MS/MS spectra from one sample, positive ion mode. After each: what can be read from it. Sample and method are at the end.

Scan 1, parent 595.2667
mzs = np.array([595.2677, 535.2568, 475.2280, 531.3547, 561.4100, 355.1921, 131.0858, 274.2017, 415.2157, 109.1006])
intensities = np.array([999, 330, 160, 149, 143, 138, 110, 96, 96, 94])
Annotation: Low-mass fragments fit 131.0858 C10H11+, 109.1006 C8H13+. Observed at 5.5 min.

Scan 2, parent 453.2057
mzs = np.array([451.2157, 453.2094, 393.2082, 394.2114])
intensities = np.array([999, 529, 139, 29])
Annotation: Best ion formula, uncertain: C24H31F2O6+. This scan alone may not settle the call. Much of the strong signal is not assigned to this ion. Observed at 2.7 min.

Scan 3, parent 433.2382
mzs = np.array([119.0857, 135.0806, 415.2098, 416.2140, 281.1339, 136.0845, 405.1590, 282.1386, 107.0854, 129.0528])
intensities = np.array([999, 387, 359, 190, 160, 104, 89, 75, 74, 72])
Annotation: Low-mass fragments fit 135.0806 C9H11O+, 119.0857 C9H11+, 107.0854 C8H11+. Observed at 5.2 min.

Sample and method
Organism: Homo sapiens
MS platform: maXis impact HD
Material: stool (fecal swab)
Method: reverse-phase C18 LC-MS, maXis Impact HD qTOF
Extract: 90% ethanol-water
Data set: American Gut Phase 1 - Metabolomics
Keywords: human, stool, fecal, metabolome
Repository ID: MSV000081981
